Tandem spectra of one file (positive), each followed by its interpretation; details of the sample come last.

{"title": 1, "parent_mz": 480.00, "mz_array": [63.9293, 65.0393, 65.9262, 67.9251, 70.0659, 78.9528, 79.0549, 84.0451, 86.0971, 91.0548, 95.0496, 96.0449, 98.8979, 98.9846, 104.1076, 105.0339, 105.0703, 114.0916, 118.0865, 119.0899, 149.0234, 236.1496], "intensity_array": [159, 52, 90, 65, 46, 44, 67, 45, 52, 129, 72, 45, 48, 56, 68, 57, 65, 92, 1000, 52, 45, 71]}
Likely inorganic or metal-containing ion. This scan alone may not settle the call. Confidence 0.78. Retention 0.9 min.

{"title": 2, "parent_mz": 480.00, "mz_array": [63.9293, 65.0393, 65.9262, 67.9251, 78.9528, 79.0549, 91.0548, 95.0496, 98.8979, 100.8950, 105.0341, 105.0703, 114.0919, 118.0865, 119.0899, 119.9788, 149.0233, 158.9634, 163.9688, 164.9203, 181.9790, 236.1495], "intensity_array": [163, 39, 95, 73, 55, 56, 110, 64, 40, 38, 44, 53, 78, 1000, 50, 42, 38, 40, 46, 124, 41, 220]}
Likely inorganic or metal-containing ion. This scan alone may not settle the call. Confidence 0.78. Retention 0.9 min.

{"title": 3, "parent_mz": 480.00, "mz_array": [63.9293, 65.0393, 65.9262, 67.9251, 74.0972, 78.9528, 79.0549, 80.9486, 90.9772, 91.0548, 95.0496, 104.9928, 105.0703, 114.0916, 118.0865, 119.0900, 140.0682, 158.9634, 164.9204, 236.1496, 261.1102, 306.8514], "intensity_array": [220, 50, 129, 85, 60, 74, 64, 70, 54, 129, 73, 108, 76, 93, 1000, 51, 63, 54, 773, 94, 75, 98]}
Likely inorganic or metal-containing ion. This scan alone may not settle the call. Confidence 0.78. Retention 0.9 min.

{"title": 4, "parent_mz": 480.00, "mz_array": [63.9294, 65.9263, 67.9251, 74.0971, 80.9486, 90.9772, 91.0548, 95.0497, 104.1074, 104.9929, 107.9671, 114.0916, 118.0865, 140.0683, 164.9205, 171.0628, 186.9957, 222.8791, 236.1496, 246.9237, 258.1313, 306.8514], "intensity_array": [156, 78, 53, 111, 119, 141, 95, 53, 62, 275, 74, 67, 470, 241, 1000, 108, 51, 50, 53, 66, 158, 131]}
Likely inorganic or metal-containing ion. This scan alone may not settle the call. Confidence 0.78. Retention 0.9 min.

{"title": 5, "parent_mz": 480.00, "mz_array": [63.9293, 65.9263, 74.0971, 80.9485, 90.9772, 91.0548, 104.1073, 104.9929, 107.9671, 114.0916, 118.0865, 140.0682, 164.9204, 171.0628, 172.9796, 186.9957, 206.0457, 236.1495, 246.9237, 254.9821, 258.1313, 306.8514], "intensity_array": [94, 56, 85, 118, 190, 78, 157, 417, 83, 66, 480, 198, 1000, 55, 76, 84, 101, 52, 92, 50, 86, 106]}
Likely inorganic or metal-containing ion. This scan alone may not settle the call. Confidence 0.78. Retention 0.9 min.

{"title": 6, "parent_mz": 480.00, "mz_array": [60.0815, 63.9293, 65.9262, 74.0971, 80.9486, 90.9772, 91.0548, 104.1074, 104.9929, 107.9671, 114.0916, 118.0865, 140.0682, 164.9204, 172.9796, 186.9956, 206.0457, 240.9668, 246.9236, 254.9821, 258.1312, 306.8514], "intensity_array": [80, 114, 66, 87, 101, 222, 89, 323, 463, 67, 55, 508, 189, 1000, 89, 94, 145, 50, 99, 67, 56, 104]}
Likely inorganic or metal-containing ion. This scan alone may not settle the call. Confidence 0.78. Retention 0.9 min.

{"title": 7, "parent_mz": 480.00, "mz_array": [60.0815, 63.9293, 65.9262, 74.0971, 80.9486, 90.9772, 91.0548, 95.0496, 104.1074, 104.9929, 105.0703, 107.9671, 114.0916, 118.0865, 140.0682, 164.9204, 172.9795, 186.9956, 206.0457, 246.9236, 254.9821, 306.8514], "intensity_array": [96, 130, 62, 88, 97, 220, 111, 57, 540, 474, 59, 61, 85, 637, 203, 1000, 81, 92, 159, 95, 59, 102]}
Likely inorganic or metal-containing ion. This scan alone may not settle the call. Confidence 0.78. Retention 0.9 min.

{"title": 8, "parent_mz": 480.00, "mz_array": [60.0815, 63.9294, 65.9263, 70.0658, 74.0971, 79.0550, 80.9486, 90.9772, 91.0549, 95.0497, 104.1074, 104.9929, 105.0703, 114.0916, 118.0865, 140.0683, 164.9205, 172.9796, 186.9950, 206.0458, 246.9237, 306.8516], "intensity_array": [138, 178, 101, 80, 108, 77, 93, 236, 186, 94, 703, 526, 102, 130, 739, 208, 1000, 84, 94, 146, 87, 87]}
Likely inorganic or metal-containing ion. This scan alone may not settle the call. Confidence 0.78. Retention 0.9 min.

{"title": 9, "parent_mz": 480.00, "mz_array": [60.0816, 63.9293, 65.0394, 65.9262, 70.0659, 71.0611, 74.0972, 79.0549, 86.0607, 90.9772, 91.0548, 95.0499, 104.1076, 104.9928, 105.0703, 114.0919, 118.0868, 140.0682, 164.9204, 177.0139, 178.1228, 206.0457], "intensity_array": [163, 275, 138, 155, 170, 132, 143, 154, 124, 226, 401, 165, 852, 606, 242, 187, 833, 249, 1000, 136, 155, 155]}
Likely inorganic or metal-containing ion. This scan alone may not settle the call. Confidence 0.78. Retention 0.9 min.

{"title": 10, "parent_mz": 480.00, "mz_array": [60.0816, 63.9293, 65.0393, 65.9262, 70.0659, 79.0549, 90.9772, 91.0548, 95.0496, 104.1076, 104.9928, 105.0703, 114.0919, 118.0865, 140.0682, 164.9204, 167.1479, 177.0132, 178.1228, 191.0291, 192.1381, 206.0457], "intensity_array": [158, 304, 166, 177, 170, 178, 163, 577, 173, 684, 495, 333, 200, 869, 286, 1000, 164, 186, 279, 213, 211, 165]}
Likely inorganic or metal-containing ion. This scan alone may not settle the call. Confidence 0.78. Retention 0.9 min.

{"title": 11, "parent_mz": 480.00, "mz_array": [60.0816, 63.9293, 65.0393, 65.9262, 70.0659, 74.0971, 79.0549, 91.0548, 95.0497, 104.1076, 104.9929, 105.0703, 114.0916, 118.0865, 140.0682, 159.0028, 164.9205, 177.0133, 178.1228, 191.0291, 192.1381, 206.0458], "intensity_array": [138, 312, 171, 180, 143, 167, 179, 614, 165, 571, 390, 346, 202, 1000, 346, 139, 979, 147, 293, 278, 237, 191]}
Likely inorganic or metal-containing ion. This scan alone may not settle the call. Confidence 0.78. Retention 0.9 min.

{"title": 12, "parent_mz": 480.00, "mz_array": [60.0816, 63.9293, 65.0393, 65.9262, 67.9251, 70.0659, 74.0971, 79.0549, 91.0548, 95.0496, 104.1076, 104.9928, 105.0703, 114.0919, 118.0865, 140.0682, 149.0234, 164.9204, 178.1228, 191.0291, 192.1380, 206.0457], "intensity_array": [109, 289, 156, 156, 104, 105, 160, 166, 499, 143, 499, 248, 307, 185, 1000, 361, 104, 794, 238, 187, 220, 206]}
Likely inorganic or metal-containing ion. This scan alone may not settle the call. Confidence 0.78. Retention 1.0 min.

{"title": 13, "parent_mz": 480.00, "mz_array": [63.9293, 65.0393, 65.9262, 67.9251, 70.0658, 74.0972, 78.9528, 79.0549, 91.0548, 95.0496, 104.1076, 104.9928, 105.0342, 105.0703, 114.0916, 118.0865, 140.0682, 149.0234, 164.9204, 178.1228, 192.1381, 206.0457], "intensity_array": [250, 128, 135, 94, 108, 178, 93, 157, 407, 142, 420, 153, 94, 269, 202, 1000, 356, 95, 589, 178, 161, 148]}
Likely inorganic or metal-containing ion. This scan alone may not settle the call. Confidence 0.78. Retention 1.0 min.

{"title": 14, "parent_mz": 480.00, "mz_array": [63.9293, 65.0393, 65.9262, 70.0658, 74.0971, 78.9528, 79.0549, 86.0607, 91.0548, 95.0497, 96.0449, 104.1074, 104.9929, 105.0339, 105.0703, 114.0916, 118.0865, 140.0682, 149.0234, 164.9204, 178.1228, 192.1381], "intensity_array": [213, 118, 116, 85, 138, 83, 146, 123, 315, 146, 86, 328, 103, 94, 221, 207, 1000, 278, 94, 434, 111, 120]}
Likely inorganic or metal-containing ion. This scan alone may not settle the call. Confidence 0.78. Retention 1.0 min.

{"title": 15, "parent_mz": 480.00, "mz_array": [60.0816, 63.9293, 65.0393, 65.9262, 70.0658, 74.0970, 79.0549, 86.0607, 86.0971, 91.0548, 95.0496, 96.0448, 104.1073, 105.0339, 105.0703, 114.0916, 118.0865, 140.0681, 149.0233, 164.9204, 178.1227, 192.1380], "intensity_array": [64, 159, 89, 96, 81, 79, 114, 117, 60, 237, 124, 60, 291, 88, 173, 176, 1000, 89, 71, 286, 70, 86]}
Likely inorganic or metal-containing ion. This scan alone may not settle the call. Confidence 0.78. Retention 1.0 min.

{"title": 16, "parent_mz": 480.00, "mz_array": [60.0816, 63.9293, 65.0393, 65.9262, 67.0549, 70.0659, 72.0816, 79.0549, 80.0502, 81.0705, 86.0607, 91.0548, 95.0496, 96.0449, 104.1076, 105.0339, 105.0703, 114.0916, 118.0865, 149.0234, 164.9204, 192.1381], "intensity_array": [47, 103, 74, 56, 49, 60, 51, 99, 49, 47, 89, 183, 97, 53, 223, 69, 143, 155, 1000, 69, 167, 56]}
Likely inorganic or metal-containing ion. This scan alone may not settle the call. Confidence 0.78. Retention 1.0 min.

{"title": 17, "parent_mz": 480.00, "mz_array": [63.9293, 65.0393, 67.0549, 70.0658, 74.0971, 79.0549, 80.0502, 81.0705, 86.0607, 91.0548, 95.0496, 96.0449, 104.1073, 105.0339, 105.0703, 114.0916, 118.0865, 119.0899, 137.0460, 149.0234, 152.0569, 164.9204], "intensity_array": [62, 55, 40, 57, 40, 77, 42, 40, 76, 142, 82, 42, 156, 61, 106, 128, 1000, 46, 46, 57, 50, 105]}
Likely inorganic or metal-containing ion. This scan alone may not settle the call. Confidence 0.78. Retention 1.0 min.

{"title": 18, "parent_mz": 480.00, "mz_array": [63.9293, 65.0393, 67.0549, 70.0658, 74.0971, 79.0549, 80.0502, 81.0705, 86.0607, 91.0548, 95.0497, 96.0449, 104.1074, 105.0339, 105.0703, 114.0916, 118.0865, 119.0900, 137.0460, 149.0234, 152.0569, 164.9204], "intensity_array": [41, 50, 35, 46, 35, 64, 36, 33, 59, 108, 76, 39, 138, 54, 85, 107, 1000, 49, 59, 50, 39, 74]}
Likely inorganic or metal-containing ion. This scan alone may not settle the call. Confidence 0.78. Retention 1.0 min.

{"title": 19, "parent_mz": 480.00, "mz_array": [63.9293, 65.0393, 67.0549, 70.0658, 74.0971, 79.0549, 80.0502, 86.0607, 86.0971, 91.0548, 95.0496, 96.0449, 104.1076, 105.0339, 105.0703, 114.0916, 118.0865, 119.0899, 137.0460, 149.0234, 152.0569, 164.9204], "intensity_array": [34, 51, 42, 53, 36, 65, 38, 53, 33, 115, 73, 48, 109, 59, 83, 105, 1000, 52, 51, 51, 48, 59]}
Likely inorganic or metal-containing ion. This scan alone may not settle the call. Confidence 0.78. Retention 1.0 min.

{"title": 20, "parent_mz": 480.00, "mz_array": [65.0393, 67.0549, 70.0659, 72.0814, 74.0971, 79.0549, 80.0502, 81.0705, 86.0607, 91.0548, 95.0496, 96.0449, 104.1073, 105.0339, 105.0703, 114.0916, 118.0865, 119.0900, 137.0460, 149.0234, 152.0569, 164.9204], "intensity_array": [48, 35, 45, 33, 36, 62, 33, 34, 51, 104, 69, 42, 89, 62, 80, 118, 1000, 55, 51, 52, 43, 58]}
Likely inorganic or metal-containing ion. This scan alone may not settle the call. Confidence 0.78. Retention 1.0 min.

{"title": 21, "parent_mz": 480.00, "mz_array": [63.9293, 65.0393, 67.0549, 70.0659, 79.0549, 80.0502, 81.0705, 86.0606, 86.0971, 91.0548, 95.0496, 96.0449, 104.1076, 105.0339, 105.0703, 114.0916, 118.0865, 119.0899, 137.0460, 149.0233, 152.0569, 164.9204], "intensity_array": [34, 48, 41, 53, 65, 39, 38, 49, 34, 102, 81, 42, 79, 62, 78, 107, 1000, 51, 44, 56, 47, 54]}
Likely inorganic or metal-containing ion. This scan alone may not settle the call. Confidence 0.78. Retention 1.0 min.

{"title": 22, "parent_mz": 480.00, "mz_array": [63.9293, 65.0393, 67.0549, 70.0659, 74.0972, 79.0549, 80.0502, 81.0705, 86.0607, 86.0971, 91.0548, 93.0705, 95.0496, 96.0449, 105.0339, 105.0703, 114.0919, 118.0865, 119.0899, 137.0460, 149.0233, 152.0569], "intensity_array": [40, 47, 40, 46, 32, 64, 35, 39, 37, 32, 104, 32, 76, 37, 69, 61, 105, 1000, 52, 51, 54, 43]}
Likely inorganic or metal-containing ion. This scan alone may not settle the call. Confidence 0.78. Retention 1.1 min.

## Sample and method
Source given for the study: Water
Material: river water passive sampler extract
Method: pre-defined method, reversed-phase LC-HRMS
Keywords: Network
